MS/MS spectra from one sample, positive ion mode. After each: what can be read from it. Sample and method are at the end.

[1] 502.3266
strong (>30%): 104.052 [C4H10NS+] 130.085 [C6H12NO2+] 147.112 [C6H15N2O2+] 224.201 [C14H26NO+] 502.330 [C25H48N3O5S+ precursor]
medium (5-30%): 102.066 [C3H8N3O+] 124.080 129.102 [C6H13N2O+] 133.085 165.164 [C12H21+]
C25H48N3O5S+; most likely C25H47N3O5S as [M+H]+. No structure assigned. Class: Carboxylic acids and derivatives. Eluted at 486 s.
Structure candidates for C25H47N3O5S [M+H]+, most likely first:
CCCCC=CCCCCCC(O)CC(=O)NC(CCSC)C(=O)NC(CCCCN)C(=O)O (in silico): 0.10
not listed: 0.90

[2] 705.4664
strong (>30%): 102.067 [C3H8N3O+] 124.080 133.085 159.092 [C10H11N2+] 177.112 358.215 471.300
medium (5-30%): 146.093 217.136 [C10H21N2OS+] 245.132
C37H65N6O5S+; most likely C37H64N6O5S as [M+H]+. No structure assigned. Class: Carboxylic acids and derivatives. This scan alone may not settle the call. Eluted at 486 s.

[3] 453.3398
strong (>30%): 100.111 [C6H14N+] 196.133 [C11H18NO2+] 210.148 [C12H20NO2+] 213.159 [C11H21N2O2+] 227.175 [C12H23N2O2+] 326.244 340.260 453.343 [C24H45N4O4+ precursor]
medium (5-30%): 185.165 [C10H21N2O+] 199.180 [C11H23N2O+]
Best ion formula, uncertain: C24H45N4O4+. Eluted at 491 s.

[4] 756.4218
strong (>30%): 133.085 159.092 [C10H11N2+] 245.186 298.212 312.134 411.297
medium (5-30%): 102.066 [C3H8N3O+] 196.132 [C11H18NO2+] 413.181 524.379
C38H58N7O9+; most likely C38H57N7O9 as [M+H]+. No structure assigned. Eluted at 492 s.

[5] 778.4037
strong (>30%): 102.066 [C3H8N3O+] 124.080 133.085 177.112 326.243 778.409 [C38H57N7NaO9+ precursor]
medium (5-30%): 117.090 [C6H13O2+] 144.076 146.093 188.103
Best ion formula, uncertain: C38H57N7NaO9+. Another ion of the same compound would help confirm this. Eluted at 494 s.

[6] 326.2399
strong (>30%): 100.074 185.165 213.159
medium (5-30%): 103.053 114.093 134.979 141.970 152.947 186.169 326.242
Formula: undetermined. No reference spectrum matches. Eluted at 496 s.

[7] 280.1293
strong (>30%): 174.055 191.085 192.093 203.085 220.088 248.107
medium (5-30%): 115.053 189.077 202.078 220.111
Likely calcium adduct ion: CaC12H25O3Na+. Eluted at 498 s.

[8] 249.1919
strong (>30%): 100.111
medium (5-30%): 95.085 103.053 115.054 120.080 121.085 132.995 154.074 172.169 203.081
Fragments with one fitting formula: 100.111 C6H14N+. Formula: undetermined. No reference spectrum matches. Eluted at 499 s.

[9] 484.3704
strong (>30%): 130.085 [C6H12NO2+] 147.112 [C6H15N2O2+] 310.274 [C19H36NO2+] 484.374 [C26H50N3O5+ precursor]
medium (5-30%): 129.101 [C6H13N2O+] 148.115 260.196 [C12H26N3O3+] 311.278 338.269 [C20H36NO3+]
weak (<5%): 102.066
C26H50N3O5+; most likely C26H49N3O5 as [M+H]+. No structure assigned. Eluted at 500 s.

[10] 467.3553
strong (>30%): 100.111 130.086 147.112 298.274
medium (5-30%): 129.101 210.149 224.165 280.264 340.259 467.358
Fragments with one fitting formula: 100.111 C6H14N+. Candidate ion formulas, none certain: C25H47N4O4+ (score 0.08, explains 98%). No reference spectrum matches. Eluted at 507 s.

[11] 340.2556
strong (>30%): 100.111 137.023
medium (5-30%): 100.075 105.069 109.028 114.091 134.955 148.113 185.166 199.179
Fragments with one fitting formula: 100.111 C6H14N+. Formula: undetermined. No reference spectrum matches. Eluted at 508 s.

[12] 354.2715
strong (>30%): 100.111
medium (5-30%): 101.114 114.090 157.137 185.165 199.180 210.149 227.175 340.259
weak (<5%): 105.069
Fragments with one fitting formula: 100.111 C6H14N+. Candidate ion formulas, none certain: C19H36N3O3+ (score 0.21, explains 81%). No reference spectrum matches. Eluted at 509 s.

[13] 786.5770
strong (>30%): 326.243 439.327
medium (5-30%): 185.165 [C10H21N2O+] 196.133 [C11H18NO2+] 213.160 [C11H21N2O2+] 327.247 440.330 552.411 553.414
weak (<5%): 665.495
Tentatively CNC(C(=O)NC(C(=O)N(C)C(C(=O)N(C)C(C(=O)N(C)C(C(=O)N(C)C(C(=O)NCCc1ccccc1)C(C)C)C(C)C)C(C)C)C(C)C)C(C)C)C(C)C or a related isomer (C43H75N7O6, [M+H]+). Class: Carboxylic acids and derivatives. Eluted at 511 s.
Structure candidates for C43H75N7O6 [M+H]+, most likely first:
CNC(C(=O)NC(C(=O)N(C)C(C(=O)N(C)C(C(=O)N(C)C(C(=O)N(C)C(C(=O)NCCc1ccccc1)C(C)C)C(C)C)C(C)C)C(C)C)C(C)C)C(C)C: 0.33
CC(C)C(N)C(=O)N(C)C(C(=O)N(C)C(C(=O)N(C)C(C(=O)N(C)C(C(=O)N(C)C(C(=O)NCCc1ccccc1)C(C)C)C(C)C)C(C)C)C(C)C)C(C)C (in silico): 0.04
not listed: 0.63

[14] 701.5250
strong (>30%): 326.243 340.259 453.343
medium (5-30%): 210.149 [C12H20NO2+] 213.160 [C11H21N2O2+] 227.175 [C12H23N2O2+] 327.247 341.262 454.346 580.442
[M+H]+ of C39H68N6O5; probably Rhabdopeptide 700.5, CNC(C(=O)N(C)C(CC(C)C)C(=O)N(C)C(C(=O)N(C)C(C(=O)N(C)C(C(=O)NCCc1ccccc1)C(C)C)C(C)C)C(C)C)C(C)C or a near isomer. Class: Carboxylic acids and derivatives. Eluted at 513 s.

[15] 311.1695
strong (>30%): 115.053 [C9H7+] 118.065 [C8H8N+] 119.067
medium (5-30%): 105.070 [C8H9+] 121.100 [C9H13+] 140.034 166.999 191.086 [C15H11+] 209.119 230.067
Best ion formula, uncertain: C19H23N2O2+. This scan alone may not settle the call. Eluted at 519 s.

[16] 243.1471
strong (>30%): 95.085 [C7H11+] 98.059 [C5H8NO+] 109.102 [C8H13+] 120.080 [C8H10N+] 154.074
medium (5-30%): 96.087 105.070 [C8H9+] 123.004 153.067 [C12H9+ (C3H10N2O lost)] 226.249
Best ion formula, uncertain: C15H19N2O+. This scan alone may not settle the call. Eluted at 521 s.

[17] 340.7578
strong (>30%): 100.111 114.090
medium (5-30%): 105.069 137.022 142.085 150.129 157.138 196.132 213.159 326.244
Fragments with one fitting formula: 100.111 C6H14N+. Formula: undetermined. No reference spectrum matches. Eluted at 524 s.

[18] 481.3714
strong (>30%): 130.086 [C6H12NO2+] 147.112 [C6H15N2O2+] 312.289 [C19H38NO2+]
medium (5-30%): 129.102 [C6H13N2O+] 260.197 294.279 [C19H36NO+] 340.284 [C20H38NO3+]
weak (<5%): 209.190
Best ion formula, uncertain: C26H49N4O4+. Eluted at 525 s.

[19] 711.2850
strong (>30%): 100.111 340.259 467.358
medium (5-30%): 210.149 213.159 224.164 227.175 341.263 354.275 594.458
Best ion formula, uncertain: C39H40N6NaO6+. This scan alone may not settle the call. Eluted at 526 s.

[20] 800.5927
strong (>30%): 326.244 439.328
medium (5-30%): 196.133 [C11H18NO2+] 210.149 [C12H20NO2+] 213.159 [C11H21N2O2+] 327.247 340.260 440.330 453.343 566.427
C44H78N7O6+; most likely C44H77N7O6 as [M+H]+. No structure assigned. Class: Carboxylic acids and derivatives. Eluted at 528 s.
Structure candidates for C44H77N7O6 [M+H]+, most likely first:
CNC(C(=O)NC(C(=O)N(C)C(C(=O)N(C)C(C(=O)N(C)C(C(=O)N(C)C(CC(C)C)C(=O)NCCc1ccccc1)C(C)C)C(C)C)C(C)C)C(C)C)C(C)C (in silico): 0.12
Rhabdopeptide 5, CNC(CC(C)C)C(=O)N(C)C(C(=O)NC(C(=O)N(C)C(C(=O)N(C)C(C(=O)N(C)C(C(=O)NCCc1ccccc1)C(C)C)C(C)C)C(C)C)C(C)C)C(C)C: 0.06
not listed: 0.82

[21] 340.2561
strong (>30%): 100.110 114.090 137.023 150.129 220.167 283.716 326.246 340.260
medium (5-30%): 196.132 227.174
Fragments with one fitting formula: 100.110 C6H14N+. Formula: undetermined. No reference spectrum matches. Eluted at 528 s.

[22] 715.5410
strong (>30%): 340.259 467.359
medium (5-30%): 100.111 [C6H14N+] 199.180 [C11H23N2O+] 210.149 [C12H20NO2+] 224.164 [C13H22NO2+] 227.176 341.263 468.362 594.458
Best ion formula, uncertain: C40H71N6O5+. Eluted at 529 s.

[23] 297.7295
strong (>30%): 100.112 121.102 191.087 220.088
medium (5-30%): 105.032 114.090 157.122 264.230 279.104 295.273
Formula: undetermined. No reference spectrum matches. Eluted at 530 s.

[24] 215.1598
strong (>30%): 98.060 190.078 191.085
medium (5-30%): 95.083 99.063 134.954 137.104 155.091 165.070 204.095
Formula: undetermined. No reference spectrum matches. Eluted at 531 s.

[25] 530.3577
strong (>30%): 104.052 [C4H10NS+] 130.085 [C6H12NO2+] 147.112 [C6H15N2O2+] 252.232 [C16H30NO+] 530.362 [C27H52N3O5S+ precursor]
medium (5-30%): 129.102 [C6H13N2O+] 133.085 217.195 235.205 [C16H27O+] 253.236
Best ion formula, uncertain: C27H52N3O5S+. Eluted at 534 s.
Structure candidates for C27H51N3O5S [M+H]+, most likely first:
CCCCCCC=CCCCCCC(O)CC(=O)NC(CCSC)C(=O)NC(CCCCN)C(=O)O (in silico): 0.19
not listed: 0.81

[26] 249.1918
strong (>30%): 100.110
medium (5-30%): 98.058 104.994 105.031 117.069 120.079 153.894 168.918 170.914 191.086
Fragments with one fitting formula: 100.110 C6H14N+. Formula: undetermined. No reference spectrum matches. Eluted at 536 s.

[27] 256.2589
strong (>30%): 95.084 [C7H11+] 238.253 [C16H32N+ (H2O lost)]
medium (5-30%): 96.087 97.100 [C7H13+] 98.096 [C6H12N+] 109.100 [C8H13+] 112.111 [C7H14N+] 123.116 [C9H15+]
weak (<5%): 107.086 239.255
Best ion formula, uncertain: C16H34NO+. This scan alone may not settle the call. Eluted at 539 s.

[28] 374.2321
strong (>30%): 100.110 [C6H14N+] 104.053 [C4H10NS+] 107.048 [C7H7O+] 112.110 [C7H14N+] 121.100 [C9H13+] 130.049 [C5H8NO3+] 130.065 [C9H8N+] 147.044 [C9H7O2+] 323.687 329.680
Best ion formula, uncertain: C19H36NO4S+. Another ion of the same compound would help confirm this. Eluted at 547 s.

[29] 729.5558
strong (>30%): 100.111 [C6H14N+] 124.080 133.085 354.275
medium (5-30%): 102.067 [C3H8N3O+] 177.112 199.181 [C11H23N2O+] 224.164 [C13H22NO2+] 355.279 481.375
C41H73N6O5+; most likely C41H72N6O5 as [M+H]+. No structure assigned. Class: Carboxylic acids and derivatives. Eluted at 547 s.
Structure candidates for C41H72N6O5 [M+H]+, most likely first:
CNC(CC(C)C)C(=O)N(C)C(CC(C)C)C(=O)NC(C(=O)N(C)C(CC(C)C)C(=O)N(C)C(CC(C)C)C(=O)NCCc1ccccc1)C(C)C: 0.06
CNC(CC(C)C)C(=O)NC(C(=O)N(C)C(CC(C)C)C(=O)N(C)C(CC(C)C)C(=O)N(C)C(CC(C)C)C(=O)NCCc1ccccc1)C(C)C (in silico): 0.06
not listed: 0.88

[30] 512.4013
strong (>30%): 130.086 [C6H12NO2+] 147.112 [C6H15N2O2+] 512.405 [C28H54N3O5+ precursor]
medium (5-30%): 102.066 [C3H8N3O+] 124.080 129.102 [C6H13N2O+] 133.086 148.116 260.196 [C12H26N3O3+] 338.305 [C21H40NO2+]
C28H54N3O5+; most likely C28H53N3O5 as [M+H]+. No structure assigned. Eluted at 550 s.

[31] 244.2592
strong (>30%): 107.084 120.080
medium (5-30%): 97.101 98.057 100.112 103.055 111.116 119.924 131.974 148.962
Best ion formula, uncertain: C15H34NO+. This scan alone may not settle the call. Much of the strong signal is not assigned to this ion. Eluted at 551 s.

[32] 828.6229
strong (>30%): 100.111 [C6H14N+] 326.244 340.259 453.343
medium (5-30%): 210.149 [C12H20NO2+] 341.263 354.275 454.346 467.359 580.442
Best ion formula, uncertain: C46H82N7O6+. Eluted at 559 s.

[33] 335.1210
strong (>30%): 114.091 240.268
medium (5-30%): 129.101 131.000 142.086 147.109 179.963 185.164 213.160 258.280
Formula: undetermined. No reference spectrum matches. Eluted at 561 s.

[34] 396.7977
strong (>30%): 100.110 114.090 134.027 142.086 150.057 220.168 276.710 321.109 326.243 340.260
Fragments with one fitting formula: 100.110 C6H14N+. Formula: undetermined. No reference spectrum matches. Eluted at 562 s.

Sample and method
Organism: Photorhabdus or Xenorhabdus
MS platform: impact
Preparation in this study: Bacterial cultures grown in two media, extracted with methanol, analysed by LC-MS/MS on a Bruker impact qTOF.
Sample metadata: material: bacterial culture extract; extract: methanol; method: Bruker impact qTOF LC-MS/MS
Project: PhotoXeno Thai screen
